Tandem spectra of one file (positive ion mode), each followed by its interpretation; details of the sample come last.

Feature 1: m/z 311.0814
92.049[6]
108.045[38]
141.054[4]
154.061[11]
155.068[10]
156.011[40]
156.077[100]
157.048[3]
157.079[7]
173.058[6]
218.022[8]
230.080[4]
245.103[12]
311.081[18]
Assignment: Likely Sulfadimethoxine, COc1cc(NS(=O)(=O)c2ccc(N)cc2)nc(OC)n1 (C12H14N4O4S, [M+H]+). Class: Benzene and substituted derivatives. Eluted at 233 s.
Peaks: 92.049 C6H6N+ | 108.045 C6H6NO+ | 141.054 C7H9O3+ | 154.061 C6H8N3O2+ | 155.068 C6H9N3O2+• | 156.011 C6H6NO2S+ | 156.077 C6H10N3O2+ | 218.022 C6H8N3O4S+ (loss of C6H7N) | 245.103 C12H13N4O2+ (loss of H2O2S) | 311.081 C12H15N4O4S+ precursor
Structure candidates for C12H14N4O4S [M+H]+, most likely first: 0.79 Sulfadimethoxine, COc1cc(NS(=O)(=O)c2ccc(N)cc2)nc(OC)n1 | 0.09 sulphamoprine, COc1cc(OC)nc(NS(=O)(=O)c2ccc(N)cc2)n1 | 0.05 Sulfadoxine, COc1ncnc(NS(=O)(=O)c2ccc(N)cc2)c1OC | 0.07 none of these

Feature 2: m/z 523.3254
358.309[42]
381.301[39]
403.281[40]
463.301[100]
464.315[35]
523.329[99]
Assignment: [M+Na]+ of C27H48O8; a weak lead is 2,3-diacetyloxypropyl 12-acetyloxyoctadecanoate, CCCCCCC(CCCCCCCCCCC(=O)OCC(COC(C)=O)OC(C)=O)OC(C)=O or something close to it. Eluted at 526 s.
Peaks: 381.301 C23H41O4+ | 463.301 C25H44NaO6+ (loss of C2H4O2) | 464.315 C27H44O6+• | 523.329 C27H48NaO8+ precursor
Structure candidates for C27H48O8 [M+Na]+, most likely first: 0.51 2,3-diacetyloxypropyl 12-acetyloxyoctadecanoate, CCCCCCC(CCCCCCCCCCC(=O)OCC(COC(C)=O)OC(C)=O)OC(C)=O | 0.03 CCCCCCCC(CCCCCCCCCC(=O)OCC(COC(C)=O)OC(C)=O)OC(C)=O | 0.46 none of these

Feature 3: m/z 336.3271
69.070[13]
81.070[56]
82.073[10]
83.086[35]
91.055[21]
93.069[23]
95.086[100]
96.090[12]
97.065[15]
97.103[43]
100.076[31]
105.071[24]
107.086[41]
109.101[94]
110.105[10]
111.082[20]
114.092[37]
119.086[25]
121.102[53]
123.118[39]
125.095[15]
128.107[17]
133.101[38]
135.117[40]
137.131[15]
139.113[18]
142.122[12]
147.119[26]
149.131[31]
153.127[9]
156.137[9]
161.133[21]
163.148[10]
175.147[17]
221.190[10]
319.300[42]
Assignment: Ion formula probably C22H42NO+. Eluted at 528 s.
Peaks: 69.070 C5H9+ | 81.070 C6H9+ | 83.086 C6H11+ | 91.055 C7H7+ | 93.069 C7H9+ | 95.086 C7H11+ | 97.065 C6H9O+ | 100.076 C5H10NO+ | 105.071 C8H9+ | 107.086 C8H11+ | 109.101 C8H13+ | 114.092 C6H12NO+ | 119.086 C9H11+ | 121.102 C9H13+ | 123.118 C9H15+ | 125.095 C8H13O+ | 128.107 C7H14NO+ | 133.101 C10H13+ | 135.117 C10H15+ | 137.131 C10H17+ | 142.122 C8H16NO+ | 149.131 C11H17+ | 153.127 C10H17O+ | 156.137 C9H18NO+ | 161.133 C12H17+ | 163.148 C12H19+ | 175.147 C13H19+ | 221.190 C15H25O+ | 319.300 C22H39O+ (loss of NH3)

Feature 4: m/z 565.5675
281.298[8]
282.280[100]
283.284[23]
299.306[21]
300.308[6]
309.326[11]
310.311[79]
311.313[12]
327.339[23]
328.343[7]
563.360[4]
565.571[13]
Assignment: [M+H]+ of C36H72N2O2; probably N-[2-(hexadecanoylamino)ethyl]octadecanamide, CCCCCCCCCCCCCCCCCC(=O)NCCNC(=O)CCCCCCCCCCCCCCC or a near isomer. Eluted at 563 s.
Peaks: 282.280 C18H36NO+ | 299.306 C18H39N2O+ | 309.326 C20H41N2+ | 310.311 C20H40NO+ | 565.571 C36H73N2O2+ precursor
Structure candidates for C36H72N2O2 [M+H]+, most likely first: 0.73 N-[2-(hexadecanoylamino)ethyl]octadecanamide, CCCCCCCCCCCCCCCCCC(=O)NCCNC(=O)CCCCCCCCCCCCCCC | 0.27 none of these

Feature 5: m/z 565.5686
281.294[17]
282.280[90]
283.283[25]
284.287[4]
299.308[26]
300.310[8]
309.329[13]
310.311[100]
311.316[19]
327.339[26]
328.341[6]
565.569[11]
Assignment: [M+H]+ of C36H72N2O2; probably N-[2-(hexadecanoylamino)ethyl]octadecanamide, CCCCCCCCCCCCCCCCCC(=O)NCCNC(=O)CCCCCCCCCCCCCCC or a near isomer. Eluted at 565 s.
Peaks: 281.294 C18H37N2+ | 282.280 C18H36NO+ | 310.311 C20H40NO+ | 565.569 C36H73N2O2+ precursor
Structure candidates for C36H72N2O2 [M+H]+, most likely first: 0.73 N-[2-(hexadecanoylamino)ethyl]octadecanamide, CCCCCCCCCCCCCCCCCC(=O)NCCNC(=O)CCCCCCCCCCCCCCC | 0.27 none of these

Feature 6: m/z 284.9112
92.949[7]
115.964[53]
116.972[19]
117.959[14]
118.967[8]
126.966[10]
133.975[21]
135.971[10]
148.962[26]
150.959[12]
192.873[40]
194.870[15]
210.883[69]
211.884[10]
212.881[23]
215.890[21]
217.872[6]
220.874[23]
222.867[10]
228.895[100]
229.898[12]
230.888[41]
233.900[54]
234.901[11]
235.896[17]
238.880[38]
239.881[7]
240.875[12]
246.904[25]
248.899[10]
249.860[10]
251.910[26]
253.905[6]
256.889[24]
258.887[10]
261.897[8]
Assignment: Reads as inorganic or metal-containing ion. Eluted at 629 s.

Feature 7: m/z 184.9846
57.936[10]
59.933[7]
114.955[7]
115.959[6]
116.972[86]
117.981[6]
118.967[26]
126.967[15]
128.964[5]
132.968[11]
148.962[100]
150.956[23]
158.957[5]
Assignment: Reads as inorganic or metal-containing ion. Eluted at 629 s.

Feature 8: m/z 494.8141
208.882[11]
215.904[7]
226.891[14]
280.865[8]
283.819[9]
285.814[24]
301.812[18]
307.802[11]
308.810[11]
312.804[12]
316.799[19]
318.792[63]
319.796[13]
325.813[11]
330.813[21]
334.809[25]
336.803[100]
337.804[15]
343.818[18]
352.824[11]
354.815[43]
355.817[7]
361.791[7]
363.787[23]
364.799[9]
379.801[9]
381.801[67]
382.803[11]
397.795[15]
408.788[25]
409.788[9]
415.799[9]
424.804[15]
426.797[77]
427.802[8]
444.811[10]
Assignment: Reads as inorganic or metal-containing ion. Eluted at 651 s.

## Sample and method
Acquired on: impact
Sample: run type: blank; method: C18 RP-UHPLC, Bruker Maxis Impact, positive mode LC-MS/MS
Repository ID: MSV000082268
